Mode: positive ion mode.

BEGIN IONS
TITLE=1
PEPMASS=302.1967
102.092 100 C5H12NO+
123.117 34 C9H15+
302.197 21 C15H28NO5+ precursor
128.107 13 C7H14NO+
81.071 9
84.080 8 C5H10N+
124.121 5
END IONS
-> Tentatively CC1(C)CC(OC(=O)CCC(=O)O)CC(C)(C)N1CCO (C15H27NO5, [M+H]+). Confidence 0.66. Eluted at 0.9 min.
Chance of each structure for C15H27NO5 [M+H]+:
  CC1(C)CC(OC(=O)CCC(=O)O)CC(C)(C)N1CCO: 66%
  CC1(C)CC(O)CC(C)(C)N1CCOC(=O)CCC(=O)O: 5%
  CCON1C(C)(C)CC(OC(=O)CCC(=O)O)CC1(C)C: 4%
  CC(O)N1C(C)(C)CC(OC(=O)CCC(=O)O)CC1(C)C: 3%
  something else: 22%

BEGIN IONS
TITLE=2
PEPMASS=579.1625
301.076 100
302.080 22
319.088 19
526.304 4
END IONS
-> Tentative composition C36H30NaO2P2+. Eluted at 5.5 min.

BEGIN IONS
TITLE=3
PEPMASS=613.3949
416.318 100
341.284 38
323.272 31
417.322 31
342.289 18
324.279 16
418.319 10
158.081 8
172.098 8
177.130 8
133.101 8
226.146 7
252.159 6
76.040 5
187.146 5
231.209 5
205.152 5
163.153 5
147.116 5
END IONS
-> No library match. No formula scored well. By mass alone: 158.081 C7H12NO3+, 133.101 C10H13+, 76.040 C2H6NO2+. Eluted at 5.7 min.

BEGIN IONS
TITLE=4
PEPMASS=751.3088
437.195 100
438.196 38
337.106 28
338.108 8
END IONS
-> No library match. Tentative formulas, best first: C40H51N2O8S2+, score 0.39; C37H52O14P+, score 0.20; C42H48NaO11+, score 0.15. Eluted at 6.6 min.

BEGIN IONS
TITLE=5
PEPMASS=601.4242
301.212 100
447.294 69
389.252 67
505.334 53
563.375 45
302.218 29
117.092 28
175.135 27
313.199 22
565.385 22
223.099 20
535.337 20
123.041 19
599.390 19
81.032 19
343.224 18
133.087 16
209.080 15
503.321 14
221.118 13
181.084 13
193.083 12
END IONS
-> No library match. No formula scored well. By mass alone: 133.087 C6H13O3+, 117.092 C6H13O2+. Commonly read as 133.087 (polyethylene glycol unit), though other structures fit. Eluted at 8.9 min.

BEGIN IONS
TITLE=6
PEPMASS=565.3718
565.371 100 C30H54NaO8+ precursor
477.320 21
211.094 18 C9H16NaO4+
355.286 16 C21H39O4+
337.165 11
310.312 11
282.283 10
455.342 7
478.323 6
377.268 6
227.127 5
211.207 4
563.374 4
338.167 4
311.314 3
315.183 3
356.294 3
299.306 3
249.116 2
153.053 2 C6H10NaO3+
378.261 2
237.111 2 C11H18NaO4+
END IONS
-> Tentative composition C30H54NaO8+. Confidence 0.71. Eluted at 9.5 min.

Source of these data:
Sample origin: Homo sapiens
Mass spectrometer: maXis
Preparation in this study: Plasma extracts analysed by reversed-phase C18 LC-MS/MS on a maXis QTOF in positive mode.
Material: blood plasma
Method: C18 reversed phase, positive mode, maXis QTOF
Project: ONR - Human-Plasma - QTOF
Repository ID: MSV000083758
